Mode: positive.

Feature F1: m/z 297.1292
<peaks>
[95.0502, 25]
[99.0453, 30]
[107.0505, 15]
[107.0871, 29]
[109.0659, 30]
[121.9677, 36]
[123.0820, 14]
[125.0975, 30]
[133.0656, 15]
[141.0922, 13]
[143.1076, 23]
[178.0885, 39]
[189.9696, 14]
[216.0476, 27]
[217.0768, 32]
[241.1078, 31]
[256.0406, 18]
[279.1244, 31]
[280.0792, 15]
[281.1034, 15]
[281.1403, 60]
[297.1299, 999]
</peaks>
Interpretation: No formula scored well. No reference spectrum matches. RT = 0.9 min

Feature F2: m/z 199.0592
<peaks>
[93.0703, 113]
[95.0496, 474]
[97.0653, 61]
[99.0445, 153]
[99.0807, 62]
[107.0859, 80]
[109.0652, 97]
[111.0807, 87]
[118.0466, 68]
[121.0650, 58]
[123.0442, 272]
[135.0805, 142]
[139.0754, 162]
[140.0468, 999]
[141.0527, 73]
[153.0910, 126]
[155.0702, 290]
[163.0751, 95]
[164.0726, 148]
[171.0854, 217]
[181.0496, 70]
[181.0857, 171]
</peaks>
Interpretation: [M+H]+ of C9H10O5; a weak lead is Syringic acid, COc1cc(C(=O)O)cc(OC)c1O or something close to it. Likely class: Benzene and substituted derivatives. RT = 1.0 min.
Ranked candidates for C9H10O5 [M+H]+: Syringic acid, COc1cc(C(=O)O)cc(OC)c1O, p=27% | 3-Hydroxy-4,5-dimethoxybenzoic acid, COc1cc(C(=O)O)cc(O)c1OC, p=16% | other, p=57%
Fragment ions: m/z 93.0703 C7H9+ | m/z 95.0496 C6H7O+ | m/z 97.0653 C6H9O+ | m/z 99.0445 C5H7O2+ | m/z 99.0807 C6H11O+ loss of C3O4 | m/z 109.0652 C7H9O+ loss of C2H2O4 | m/z 111.0807 C7H11O+ loss of C2O4 | m/z 121.0650 C8H9O+ loss of CH2O4 | m/z 123.0442 C7H7O2+ loss of C2H4O3 | m/z 140.0468 C7H8O3+• | m/z 155.0702 C8H11O3+ loss of CO2 | m/z 181.0496 C9H9O4+ loss of H2O

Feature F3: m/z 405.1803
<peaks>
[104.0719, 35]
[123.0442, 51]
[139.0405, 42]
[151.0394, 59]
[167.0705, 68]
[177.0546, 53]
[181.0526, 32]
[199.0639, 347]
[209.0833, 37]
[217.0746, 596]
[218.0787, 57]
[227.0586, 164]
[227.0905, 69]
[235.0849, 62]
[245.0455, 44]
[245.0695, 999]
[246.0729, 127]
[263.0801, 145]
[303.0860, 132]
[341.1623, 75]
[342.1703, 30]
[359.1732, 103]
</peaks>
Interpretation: Fragments with one fitting formula: 123.0442 C7H7O2+. Candidate ion formulas, none certain: C16H29N4O6S+ (score 0.09, explains 92%). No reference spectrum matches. RT = 1.0 min

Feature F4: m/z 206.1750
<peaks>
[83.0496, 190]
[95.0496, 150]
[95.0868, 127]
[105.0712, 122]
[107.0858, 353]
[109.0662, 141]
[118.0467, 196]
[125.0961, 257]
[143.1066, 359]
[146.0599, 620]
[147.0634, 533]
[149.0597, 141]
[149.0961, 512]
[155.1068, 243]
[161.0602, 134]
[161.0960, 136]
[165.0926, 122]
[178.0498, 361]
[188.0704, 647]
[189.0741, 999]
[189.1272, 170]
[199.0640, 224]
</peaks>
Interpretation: Ion formula probably C10H24NO3+. Much of the strong signal is not assigned to this ion. RT = 1.0 min

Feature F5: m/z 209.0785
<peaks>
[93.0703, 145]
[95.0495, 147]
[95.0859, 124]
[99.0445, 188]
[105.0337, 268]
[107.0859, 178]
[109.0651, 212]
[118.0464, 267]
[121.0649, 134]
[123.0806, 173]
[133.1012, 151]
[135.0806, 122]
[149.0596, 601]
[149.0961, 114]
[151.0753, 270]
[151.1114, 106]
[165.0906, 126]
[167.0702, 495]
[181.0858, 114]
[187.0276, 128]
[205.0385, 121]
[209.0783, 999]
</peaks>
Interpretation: Ion C9H14NaO4+, likely [M+Na]+ of C9H14O4; structure open. This ion alone may not settle the call. RT = 1.0 min.
Fragment ions: m/z 93.0703 C7H9+ | m/z 95.0495 C6H7O+ | m/z 95.0859 C7H11+ | m/z 99.0445 C5H7O2+ | m/z 105.0337 C7H5O+ | m/z 107.0859 C8H11+ | m/z 109.0651 C7H9O+ | m/z 121.0649 C8H9O+ loss of CH5NaO3 | m/z 149.0596 C9H9O2+ loss of H5NaO2 | m/z 151.0753 C9H11O2+ loss of H3NaO2 | m/z 167.0702 C9H11O3+ loss of H3NaO | m/z 209.0783 C9H14NaO4+ (precursor)

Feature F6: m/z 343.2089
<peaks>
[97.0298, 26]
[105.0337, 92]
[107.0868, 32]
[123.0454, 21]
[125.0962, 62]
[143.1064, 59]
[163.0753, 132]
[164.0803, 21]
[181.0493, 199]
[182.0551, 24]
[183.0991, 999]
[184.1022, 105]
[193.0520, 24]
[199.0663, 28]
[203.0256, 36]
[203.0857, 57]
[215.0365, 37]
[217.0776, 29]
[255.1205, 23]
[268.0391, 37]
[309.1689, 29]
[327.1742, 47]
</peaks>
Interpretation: Ion formula probably C16H32NaO6+. RT = 1.0 min.
Fragment ions: m/z 105.0337 C7H5O+ | m/z 143.1064 C8H15O2+ | m/z 163.0753 C10H11O2+ | m/z 183.0991 C8H16NaO3+

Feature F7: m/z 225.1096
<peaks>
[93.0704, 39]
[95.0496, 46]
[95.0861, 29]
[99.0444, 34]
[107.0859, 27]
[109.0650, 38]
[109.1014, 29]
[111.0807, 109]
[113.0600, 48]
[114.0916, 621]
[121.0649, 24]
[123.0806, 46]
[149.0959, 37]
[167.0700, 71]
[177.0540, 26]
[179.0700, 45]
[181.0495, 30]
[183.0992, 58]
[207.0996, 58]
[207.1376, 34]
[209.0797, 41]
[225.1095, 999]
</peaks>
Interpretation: Ion formula probably C10H18NaO4+. RT = 1.0 min

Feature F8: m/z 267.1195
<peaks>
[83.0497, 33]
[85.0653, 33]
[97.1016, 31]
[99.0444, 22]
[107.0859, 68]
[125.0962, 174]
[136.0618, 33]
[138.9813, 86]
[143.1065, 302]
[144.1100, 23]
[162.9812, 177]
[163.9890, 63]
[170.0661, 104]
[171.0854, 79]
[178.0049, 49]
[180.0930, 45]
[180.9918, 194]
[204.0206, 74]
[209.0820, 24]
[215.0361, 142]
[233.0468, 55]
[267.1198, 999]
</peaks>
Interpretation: Ion C12H20NaO5+, likely [M+Na]+ of C12H20O5; structure open. RT = 1.0 min

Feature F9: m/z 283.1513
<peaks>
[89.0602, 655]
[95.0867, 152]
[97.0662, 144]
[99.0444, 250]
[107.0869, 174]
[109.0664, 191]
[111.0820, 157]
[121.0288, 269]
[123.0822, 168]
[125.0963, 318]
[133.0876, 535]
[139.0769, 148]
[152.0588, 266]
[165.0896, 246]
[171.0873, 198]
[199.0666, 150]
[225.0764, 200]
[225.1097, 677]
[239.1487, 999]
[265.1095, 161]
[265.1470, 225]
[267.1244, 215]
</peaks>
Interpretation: Fragments with one fitting formula: 171.0873 C6H11N4O2+, 99.0444 C5H7O2+, 89.0602 C4H9O2+. Often a marker: 89.0602 (polyethylene glycol unit); isomers are possible. No formula scored well. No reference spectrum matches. RT = 1.0 min

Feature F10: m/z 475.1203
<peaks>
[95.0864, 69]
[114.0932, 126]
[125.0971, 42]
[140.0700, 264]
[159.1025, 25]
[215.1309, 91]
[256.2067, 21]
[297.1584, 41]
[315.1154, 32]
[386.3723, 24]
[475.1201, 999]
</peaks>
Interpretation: The ion is C21H24NaO11+. This ion alone may not settle the call. RT = 1.0 min

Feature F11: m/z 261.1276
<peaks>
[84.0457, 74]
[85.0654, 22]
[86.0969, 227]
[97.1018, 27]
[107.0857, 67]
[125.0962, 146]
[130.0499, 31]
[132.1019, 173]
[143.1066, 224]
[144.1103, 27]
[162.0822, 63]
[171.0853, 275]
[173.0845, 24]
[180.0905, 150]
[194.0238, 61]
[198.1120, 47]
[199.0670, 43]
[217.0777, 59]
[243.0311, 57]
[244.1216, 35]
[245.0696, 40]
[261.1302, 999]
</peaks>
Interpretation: Fragments with one fitting formula: 130.0499 C5H8NO3+, 107.0857 C8H11+, 97.1018 C7H13+, 86.0969 C5H12N+, 85.0654 C5H9O+. Often a marker: 86.0969 (leucine or isoleucine immonium); isomers are possible. No formula scored well. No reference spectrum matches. RT = 1.0 min

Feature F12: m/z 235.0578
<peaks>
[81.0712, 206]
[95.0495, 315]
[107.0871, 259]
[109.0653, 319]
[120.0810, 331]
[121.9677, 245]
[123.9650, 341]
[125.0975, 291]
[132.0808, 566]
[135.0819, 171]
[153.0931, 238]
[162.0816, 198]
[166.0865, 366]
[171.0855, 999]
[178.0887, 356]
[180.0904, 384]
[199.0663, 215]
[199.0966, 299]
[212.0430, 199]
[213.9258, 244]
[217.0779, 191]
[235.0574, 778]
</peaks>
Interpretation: Fragments with one fitting formula: 109.0653 C7H9O+, 95.0495 C6H7O+. No formula scored well. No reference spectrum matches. RT = 1.0 min

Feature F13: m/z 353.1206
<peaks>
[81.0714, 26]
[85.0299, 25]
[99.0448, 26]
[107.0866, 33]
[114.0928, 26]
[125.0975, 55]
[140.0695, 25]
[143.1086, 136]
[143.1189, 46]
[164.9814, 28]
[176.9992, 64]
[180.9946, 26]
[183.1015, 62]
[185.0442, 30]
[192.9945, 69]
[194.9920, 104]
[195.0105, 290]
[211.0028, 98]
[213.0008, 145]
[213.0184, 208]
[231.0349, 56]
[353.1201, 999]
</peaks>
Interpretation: Ion formula probably C15H22NaO8+. A better scan would help confirm this. RT = 1.0 min

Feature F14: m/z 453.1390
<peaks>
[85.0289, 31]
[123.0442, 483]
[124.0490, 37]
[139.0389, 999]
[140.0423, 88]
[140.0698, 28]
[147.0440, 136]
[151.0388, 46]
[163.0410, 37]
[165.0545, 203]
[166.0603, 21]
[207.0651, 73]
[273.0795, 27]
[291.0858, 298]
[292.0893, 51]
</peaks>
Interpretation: [M+H]+ of C21H24O11; a weak lead is Catechin 7-O-glucopyranoside, OCC1OC(Oc2cc(O)c3c(c2)OC(c2ccc(O)c(O)c2)C(O)C3)C(O)C(O)C1O or something close to it. Likely class: Flavonoids. RT = 1.0 min.
Ranked candidates for C21H24O11 [M+H]+: Catechin 7-O-glucopyranoside, OCC1OC(Oc2cc(O)c3c(c2)OC(c2ccc(O)c(O)c2)C(O)C3)C(O)C(O)C1O, p=50% | Catechin-5-O-glucoside, OCC1OC(Oc2cc(O)cc3c2CC(O)C(c2ccc(O)c(O)c2)O3)C(O)C(O)C1O, p=17% | Catechin 4'-O-glucopyranoside, OCC1OC(Oc2ccc(C3Oc4cc(O)cc(O)c4CC3O)cc2O)C(O)C(O)C1O, p=7% | Catechin 3'-glucoside, OCC1OC(Oc2cc(C3Oc4cc(O)cc(O)c4CC3O)ccc2O)C(O)C(O)C1O, p=5% | other, p=21%
Fragment ions: m/z 123.0442 C7H7O2+ | m/z 139.0389 C7H7O3+ | m/z 147.0440 C9H7O2+ | m/z 151.0388 C8H7O3+ | m/z 165.0545 C9H9O3+ | m/z 207.0651 C11H11O4+ | m/z 291.0858 C15H15O6+

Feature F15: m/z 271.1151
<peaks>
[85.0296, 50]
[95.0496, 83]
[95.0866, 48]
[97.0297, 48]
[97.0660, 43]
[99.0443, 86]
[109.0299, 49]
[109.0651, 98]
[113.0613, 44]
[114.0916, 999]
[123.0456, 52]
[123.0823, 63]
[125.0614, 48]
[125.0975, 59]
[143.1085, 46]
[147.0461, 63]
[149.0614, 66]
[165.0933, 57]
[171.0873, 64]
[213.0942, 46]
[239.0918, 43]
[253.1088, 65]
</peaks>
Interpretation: Fragments with one fitting formula: 171.0873 C6H11N4O2+, 114.0916 C6H12NO+, 109.0651 C7H9O+, 99.0443 C5H7O2+, 95.0496 C6H7O+. No formula scored well. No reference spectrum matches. RT = 1.1 min

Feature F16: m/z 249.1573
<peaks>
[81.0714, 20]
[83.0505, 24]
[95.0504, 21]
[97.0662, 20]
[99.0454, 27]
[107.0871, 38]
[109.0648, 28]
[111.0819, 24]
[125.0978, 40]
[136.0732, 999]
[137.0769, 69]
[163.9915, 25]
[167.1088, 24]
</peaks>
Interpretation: The ion is C12H22N2NaO2+. A better scan would help confirm this. RT = 1.1 min.
Fragment ions: m/z 136.0732 C6H11NNaO+

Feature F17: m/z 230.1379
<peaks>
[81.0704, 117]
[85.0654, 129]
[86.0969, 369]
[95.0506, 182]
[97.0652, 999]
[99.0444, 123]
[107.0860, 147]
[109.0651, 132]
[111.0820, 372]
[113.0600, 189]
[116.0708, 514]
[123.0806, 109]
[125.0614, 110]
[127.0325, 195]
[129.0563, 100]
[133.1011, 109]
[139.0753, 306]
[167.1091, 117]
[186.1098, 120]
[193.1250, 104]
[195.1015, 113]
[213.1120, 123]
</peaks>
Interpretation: Ion formula probably C11H20NO4+. RT = 1.1 min.
Fragment ions: m/z 81.0704 C6H9+ | m/z 85.0654 C5H9O+ | m/z 97.0652 C6H9O+ | m/z 99.0444 C5H7O2+ | m/z 107.0860 C8H11+ | m/z 109.0651 C7H9O+ | m/z 113.0600 C6H9O2+ | m/z 139.0753 C8H11O2+ loss of C3H9NO2 | m/z 195.1015 C11H15O3+ loss of H2O + NH3 | m/z 213.1120 C11H17O4+ loss of NH3

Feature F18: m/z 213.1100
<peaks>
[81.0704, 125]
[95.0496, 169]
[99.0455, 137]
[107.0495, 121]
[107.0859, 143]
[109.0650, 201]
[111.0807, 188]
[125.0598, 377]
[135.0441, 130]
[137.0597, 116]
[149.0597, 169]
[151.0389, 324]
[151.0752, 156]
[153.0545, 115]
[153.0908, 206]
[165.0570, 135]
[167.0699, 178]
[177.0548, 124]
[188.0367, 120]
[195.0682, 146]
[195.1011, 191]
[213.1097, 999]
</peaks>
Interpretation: Ion formula probably C9H18NaO4+. This spectrum alone may not be enough to confirm it. RT = 1.1 min

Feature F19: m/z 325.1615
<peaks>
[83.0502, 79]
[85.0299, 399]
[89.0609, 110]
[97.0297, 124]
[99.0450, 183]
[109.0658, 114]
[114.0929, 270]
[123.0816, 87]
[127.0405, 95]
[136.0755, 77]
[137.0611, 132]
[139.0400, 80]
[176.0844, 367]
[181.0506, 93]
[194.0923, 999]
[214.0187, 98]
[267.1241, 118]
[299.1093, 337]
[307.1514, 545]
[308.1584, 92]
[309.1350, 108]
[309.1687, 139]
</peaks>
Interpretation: Mass differences fit H2O to 307.1514. No formula scored well. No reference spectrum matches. RT = 1.1 min

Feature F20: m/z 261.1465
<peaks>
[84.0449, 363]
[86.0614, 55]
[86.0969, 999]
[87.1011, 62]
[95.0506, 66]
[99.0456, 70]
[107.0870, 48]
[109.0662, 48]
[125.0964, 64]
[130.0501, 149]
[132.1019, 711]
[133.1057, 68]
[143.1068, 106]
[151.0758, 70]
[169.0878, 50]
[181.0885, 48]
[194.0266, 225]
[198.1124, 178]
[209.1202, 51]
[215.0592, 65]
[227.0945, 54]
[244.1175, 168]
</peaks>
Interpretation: Fragments with one fitting formula: 143.1068 C8H15O2+, 130.0501 C5H8NO3+, 86.0969 C5H12N+, 84.0449 C4H6NO+. Often a marker: 86.0969 (leucine or isoleucine immonium), 84.0449 (glutamate or glutamine fragment); isomers are possible. No formula scored well. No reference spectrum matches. RT = 1.1 min

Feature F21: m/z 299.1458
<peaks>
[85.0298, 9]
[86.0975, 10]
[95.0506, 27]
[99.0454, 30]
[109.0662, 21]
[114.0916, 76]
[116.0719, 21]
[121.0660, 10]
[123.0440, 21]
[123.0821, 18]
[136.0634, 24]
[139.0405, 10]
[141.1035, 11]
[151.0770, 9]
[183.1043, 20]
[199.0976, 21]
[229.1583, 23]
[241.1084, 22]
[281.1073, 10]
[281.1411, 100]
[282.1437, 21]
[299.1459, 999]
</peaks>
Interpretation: Ion formula probably C13H24NaO6+. A better scan would help confirm this. RT = 1.1 min

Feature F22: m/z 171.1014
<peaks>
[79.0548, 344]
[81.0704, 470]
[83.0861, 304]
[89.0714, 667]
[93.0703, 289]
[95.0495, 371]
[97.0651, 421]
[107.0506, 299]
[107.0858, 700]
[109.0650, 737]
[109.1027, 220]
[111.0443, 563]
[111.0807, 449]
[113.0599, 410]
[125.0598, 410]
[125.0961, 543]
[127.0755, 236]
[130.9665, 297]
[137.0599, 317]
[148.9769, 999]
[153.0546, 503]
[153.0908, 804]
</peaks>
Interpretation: Ion C9H15O3+, likely [M+H]+ of C9H14O3; structure open. RT = 1.1 min.
Fragment ions: m/z 79.0548 C6H7+ loss of C3H8O3 | m/z 81.0704 C6H9+ loss of C3H6O3 | m/z 83.0861 C6H11+ loss of C3H4O3 | m/z 93.0703 C7H9+ loss of C2H6O3 | m/z 95.0495 C6H7O+ loss of C3H8O2 | m/z 97.0651 C6H9O+ loss of C3H6O2 | m/z 107.0858 C8H11+ loss of CH2O2 + H2O | m/z 109.0650 C7H9O+ loss of C2H6O2 | m/z 111.0443 C6H7O2+ loss of C3H8O | m/z 111.0807 C7H11O+ loss of C2H4O2 | m/z 113.0599 C6H9O2+ loss of C3H6O | m/z 125.0598 C7H9O2+ loss of C2H6O | m/z 127.0755 C7H11O2+ loss of C2H4O | m/z 137.0599 C8H9O2+ loss of CH6O

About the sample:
Source given for the study: drinking fountain
Acquired on: Q Exactive
Preparation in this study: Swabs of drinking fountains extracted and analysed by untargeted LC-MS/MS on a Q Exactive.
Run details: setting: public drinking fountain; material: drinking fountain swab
Study: Wide MS Course Human Habitat Group 5
Tags: Metabolomics, Meta-metabolimcs
